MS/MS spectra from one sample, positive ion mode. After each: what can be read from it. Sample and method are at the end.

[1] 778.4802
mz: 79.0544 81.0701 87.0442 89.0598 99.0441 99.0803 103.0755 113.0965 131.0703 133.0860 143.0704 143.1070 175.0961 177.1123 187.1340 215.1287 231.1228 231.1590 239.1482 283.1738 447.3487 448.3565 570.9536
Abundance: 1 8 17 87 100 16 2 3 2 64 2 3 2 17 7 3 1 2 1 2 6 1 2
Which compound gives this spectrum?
Small ions: 133.0860 C6H13O3+, 99.0803 C6H11O+, 99.0441 C5H7O2+, 89.0598 C4H9O2+, 87.0442 C4H7O2+, 81.0701 C6H9+. Often a marker: 133.0860 (polyethylene glycol unit), 89.0598 (polyethylene glycol unit); isomers are possible. RT 7.1 min.

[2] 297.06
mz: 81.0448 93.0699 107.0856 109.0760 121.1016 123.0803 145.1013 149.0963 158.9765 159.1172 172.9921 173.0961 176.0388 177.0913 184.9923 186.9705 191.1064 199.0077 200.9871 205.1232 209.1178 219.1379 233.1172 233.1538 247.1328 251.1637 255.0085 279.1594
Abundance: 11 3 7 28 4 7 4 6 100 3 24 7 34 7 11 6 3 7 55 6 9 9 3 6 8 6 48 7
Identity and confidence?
Small ions: 123.0803 C8H11O+, 107.0856 C8H11+, 81.0448 C4H5N2+. RT 7.1 min.

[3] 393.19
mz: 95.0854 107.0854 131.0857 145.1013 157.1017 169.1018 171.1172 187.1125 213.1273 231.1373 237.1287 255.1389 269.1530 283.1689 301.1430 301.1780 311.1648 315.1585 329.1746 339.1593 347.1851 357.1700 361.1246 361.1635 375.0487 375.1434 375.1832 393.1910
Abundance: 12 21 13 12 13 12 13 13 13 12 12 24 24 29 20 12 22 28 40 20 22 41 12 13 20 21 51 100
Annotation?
Small ions: 171.1172 C13H15+, 169.1018 C13H13+, 157.1017 C12H13+, 145.1013 C11H13+, 131.0857 C10H11+, 107.0854 C8H11+, 95.0854 C7H11+. RT 7.1 min.

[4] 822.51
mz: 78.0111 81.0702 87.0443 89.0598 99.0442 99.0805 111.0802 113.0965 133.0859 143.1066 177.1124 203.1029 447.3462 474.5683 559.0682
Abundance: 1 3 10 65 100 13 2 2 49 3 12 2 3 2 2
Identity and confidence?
Small ions: 133.0859 C6H13O3+, 99.0805 C6H11O+, 99.0442 C5H7O2+, 89.0598 C4H9O2+, 87.0443 C4H7O2+. Often a marker: 133.0859 (polyethylene glycol unit), 89.0598 (polyethylene glycol unit); isomers are possible. RT 7.2 min.

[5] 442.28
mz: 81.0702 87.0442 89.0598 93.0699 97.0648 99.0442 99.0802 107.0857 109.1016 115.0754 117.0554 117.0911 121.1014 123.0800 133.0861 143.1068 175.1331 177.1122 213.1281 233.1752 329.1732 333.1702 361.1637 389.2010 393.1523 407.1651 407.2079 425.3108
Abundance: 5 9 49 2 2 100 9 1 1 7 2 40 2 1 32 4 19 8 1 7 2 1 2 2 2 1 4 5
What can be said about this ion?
Small ions: 133.0861 C6H13O3+, 117.0911 C6H13O2+, 115.0754 C6H11O2+, 99.0802 C6H11O+, 99.0442 C5H7O2+, 89.0598 C4H9O2+, 87.0442 C4H7O2+, 81.0702 C6H9+. Often a marker: 133.0861 (polyethylene glycol unit), 89.0598 (polyethylene glycol unit); isomers are possible. RT 7.2 min.

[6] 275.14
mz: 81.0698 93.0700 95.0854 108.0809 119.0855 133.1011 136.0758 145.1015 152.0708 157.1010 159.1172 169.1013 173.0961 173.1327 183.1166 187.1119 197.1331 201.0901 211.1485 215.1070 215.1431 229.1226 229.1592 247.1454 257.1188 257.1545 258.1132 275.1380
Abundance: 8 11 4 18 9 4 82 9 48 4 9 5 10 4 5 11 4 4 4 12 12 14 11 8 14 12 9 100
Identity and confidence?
Small ions: 169.1013 C13H13+, 159.1172 C12H15+, 152.0708 C8H10NO2+, 145.1015 C11H13+, 136.0758 C8H10NO+, 119.0855 C9H11+, 108.0809 C7H10N+, 93.0700 C7H9+, 81.0698 C6H9+. Often a marker: 136.0758 (tyrosine immonium); isomers are possible. RT 7.2 min.

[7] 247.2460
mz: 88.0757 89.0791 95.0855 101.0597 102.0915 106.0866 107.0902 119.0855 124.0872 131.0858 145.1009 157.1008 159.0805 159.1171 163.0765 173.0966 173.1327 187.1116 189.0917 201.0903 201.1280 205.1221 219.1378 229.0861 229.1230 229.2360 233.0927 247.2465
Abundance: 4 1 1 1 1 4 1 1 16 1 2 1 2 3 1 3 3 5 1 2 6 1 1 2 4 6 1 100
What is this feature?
Not annotated. RT 7.2 min.

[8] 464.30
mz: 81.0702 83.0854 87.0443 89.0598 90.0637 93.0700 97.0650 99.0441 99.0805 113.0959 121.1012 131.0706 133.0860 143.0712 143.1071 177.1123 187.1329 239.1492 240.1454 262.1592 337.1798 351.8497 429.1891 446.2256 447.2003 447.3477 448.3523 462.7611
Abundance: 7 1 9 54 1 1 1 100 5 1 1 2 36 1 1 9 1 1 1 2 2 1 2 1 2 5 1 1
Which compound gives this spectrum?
Small ions: 133.0860 C6H13O3+, 99.0441 C5H7O2+, 89.0598 C4H9O2+, 87.0443 C4H7O2+, 81.0702 C6H9+. Often a marker: 133.0860 (polyethylene glycol unit), 89.0598 (polyethylene glycol unit); isomers are possible. RT 7.3 min.

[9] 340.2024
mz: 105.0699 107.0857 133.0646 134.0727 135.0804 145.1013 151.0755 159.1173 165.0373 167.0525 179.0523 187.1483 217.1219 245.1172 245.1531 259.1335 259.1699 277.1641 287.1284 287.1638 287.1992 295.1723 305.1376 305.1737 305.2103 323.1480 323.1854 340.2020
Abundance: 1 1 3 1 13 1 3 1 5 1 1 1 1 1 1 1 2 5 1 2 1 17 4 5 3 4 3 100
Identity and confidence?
Small ions: 159.1173 C12H15+, 151.0755 C9H11O2+, 135.0804 C9H11O+, 107.0857 C8H11+, 105.0699 C8H9+. RT 7.3 min.

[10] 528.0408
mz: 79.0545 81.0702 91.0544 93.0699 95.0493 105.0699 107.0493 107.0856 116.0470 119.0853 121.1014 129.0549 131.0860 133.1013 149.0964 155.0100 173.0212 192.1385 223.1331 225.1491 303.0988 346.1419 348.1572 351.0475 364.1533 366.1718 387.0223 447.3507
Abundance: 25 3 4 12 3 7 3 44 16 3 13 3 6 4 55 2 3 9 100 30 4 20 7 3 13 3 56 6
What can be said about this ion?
Small ions: 149.0964 C10H13O+, 131.0860 C10H11+, 121.1014 C9H13+, 107.0856 C8H11+, 105.0699 C8H9+, 93.0699 C7H9+, 79.0545 C6H7+. RT 7.3 min.

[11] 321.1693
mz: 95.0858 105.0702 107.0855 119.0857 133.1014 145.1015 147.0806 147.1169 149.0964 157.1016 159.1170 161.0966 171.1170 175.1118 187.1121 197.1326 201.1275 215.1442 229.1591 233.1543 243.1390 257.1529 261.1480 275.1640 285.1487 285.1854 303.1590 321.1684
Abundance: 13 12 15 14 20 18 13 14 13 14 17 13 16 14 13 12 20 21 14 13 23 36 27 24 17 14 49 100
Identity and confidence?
Small ions: 171.1170 C13H15+, 159.1170 C12H15+, 157.1016 C12H13+, 149.0964 C10H13O+, 147.1169 C11H15+, 145.1015 C11H13+, 133.1014 C10H13+, 119.0857 C9H11+, 107.0855 C8H11+, 105.0702 C8H9+, 95.0858 C7H11+. RT 7.4 min.

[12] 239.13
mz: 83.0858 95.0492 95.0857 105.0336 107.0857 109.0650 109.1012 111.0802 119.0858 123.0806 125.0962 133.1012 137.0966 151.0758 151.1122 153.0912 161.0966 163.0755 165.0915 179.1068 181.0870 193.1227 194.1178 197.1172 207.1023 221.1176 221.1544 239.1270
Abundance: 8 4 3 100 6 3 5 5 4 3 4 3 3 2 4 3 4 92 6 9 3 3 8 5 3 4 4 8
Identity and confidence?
Small ions: 165.0915 C10H13O2+, 109.1012 C8H13+, 107.0857 C8H11+, 83.0858 C6H11+. RT 7.4 min.

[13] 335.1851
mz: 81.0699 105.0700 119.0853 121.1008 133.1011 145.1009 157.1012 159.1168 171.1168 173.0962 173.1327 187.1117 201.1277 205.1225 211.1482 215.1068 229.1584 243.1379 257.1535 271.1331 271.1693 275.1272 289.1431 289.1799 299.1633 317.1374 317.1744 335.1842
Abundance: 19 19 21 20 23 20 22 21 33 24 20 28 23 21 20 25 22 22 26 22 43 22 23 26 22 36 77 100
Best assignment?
Small ions: 173.1327 C13H17+, 171.1168 C13H15+, 159.1168 C12H15+, 157.1012 C12H13+, 145.1009 C11H13+, 133.1011 C10H13+, 121.1008 C9H13+, 119.0853 C9H11+, 105.0700 C8H9+, 81.0699 C6H9+. RT 7.5 min.

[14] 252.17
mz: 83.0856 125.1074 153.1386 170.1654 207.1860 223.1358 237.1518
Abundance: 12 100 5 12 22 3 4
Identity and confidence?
Small ions: 170.1654 C9H20N3+, 125.1074 C7H13N2+, 83.0856 C6H11+. RT 7.5 min.

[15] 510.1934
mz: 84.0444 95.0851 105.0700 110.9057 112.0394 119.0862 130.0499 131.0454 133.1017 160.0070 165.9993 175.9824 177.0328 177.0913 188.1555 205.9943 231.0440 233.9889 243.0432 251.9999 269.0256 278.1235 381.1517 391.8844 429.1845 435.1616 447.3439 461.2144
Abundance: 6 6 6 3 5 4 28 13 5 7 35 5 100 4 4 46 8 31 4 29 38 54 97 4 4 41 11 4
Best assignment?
Small ions: 130.0499 C5H8NO3+, 105.0700 C8H9+, 95.0851 C7H11+, 84.0444 C4H6NO+. RT 7.6 min.

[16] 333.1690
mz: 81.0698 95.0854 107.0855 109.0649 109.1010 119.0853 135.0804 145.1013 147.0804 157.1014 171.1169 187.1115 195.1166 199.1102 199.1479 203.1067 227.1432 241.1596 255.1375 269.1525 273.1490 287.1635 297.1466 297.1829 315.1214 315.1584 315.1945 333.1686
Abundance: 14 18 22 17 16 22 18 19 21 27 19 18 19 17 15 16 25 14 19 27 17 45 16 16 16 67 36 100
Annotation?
Small ions: 171.1169 C13H15+, 157.1014 C12H13+, 145.1013 C11H13+, 135.0804 C9H11O+, 119.0853 C9H11+, 109.1010 C8H13+, 109.0649 C7H9O+, 107.0855 C8H11+, 95.0854 C7H11+, 81.0698 C6H9+. RT 7.6 min.

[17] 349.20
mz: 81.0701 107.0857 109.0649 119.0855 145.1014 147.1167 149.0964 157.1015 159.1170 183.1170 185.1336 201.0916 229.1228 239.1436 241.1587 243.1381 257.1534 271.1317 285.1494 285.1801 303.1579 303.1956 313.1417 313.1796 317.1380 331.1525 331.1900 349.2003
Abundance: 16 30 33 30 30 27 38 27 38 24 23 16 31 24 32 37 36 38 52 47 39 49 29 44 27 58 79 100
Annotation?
Small ions: 159.1170 C12H15+, 157.1015 C12H13+, 149.0964 C10H13O+, 147.1167 C11H15+, 145.1014 C11H13+, 119.0855 C9H11+, 109.0649 C7H9O+, 107.0857 C8H11+, 81.0701 C6H9+. RT 7.8 min.

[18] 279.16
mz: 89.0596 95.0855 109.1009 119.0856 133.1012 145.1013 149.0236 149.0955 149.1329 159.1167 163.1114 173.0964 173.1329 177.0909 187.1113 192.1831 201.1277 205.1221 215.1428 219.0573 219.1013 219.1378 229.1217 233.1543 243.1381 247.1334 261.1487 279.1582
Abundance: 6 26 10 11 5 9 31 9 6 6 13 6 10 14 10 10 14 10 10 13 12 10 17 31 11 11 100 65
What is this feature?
Small ions: 173.1329 C13H17+, 163.1114 C11H15O+, 159.1167 C12H15+, 149.1329 C11H17+, 145.1013 C11H13+, 133.1012 C10H13+, 119.0856 C9H11+, 109.1009 C8H13+, 95.0855 C7H11+, 89.0596 C4H9O2+. RT 7.8 min.

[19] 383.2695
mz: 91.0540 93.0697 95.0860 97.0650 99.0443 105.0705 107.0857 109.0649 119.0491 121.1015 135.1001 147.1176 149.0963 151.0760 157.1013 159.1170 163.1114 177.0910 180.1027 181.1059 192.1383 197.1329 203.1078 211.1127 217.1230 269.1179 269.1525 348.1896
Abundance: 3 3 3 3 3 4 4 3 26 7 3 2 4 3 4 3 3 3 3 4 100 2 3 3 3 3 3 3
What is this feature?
The ion at 192.1383 would be the monomer if this is a proton-bound dimer. Small ions: 121.1015 C9H13+. RT 7.9 min.

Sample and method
Source given for the study: environmental samples
Mass spectrometer: Q Exactive
Preparation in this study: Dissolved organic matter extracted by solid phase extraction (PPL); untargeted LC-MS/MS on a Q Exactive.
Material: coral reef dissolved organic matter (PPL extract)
Setting: coral reef incubation experiment
Extract: solid phase extraction PPL
Project: Coral reef DOM - REACTOME Hawaii 2017
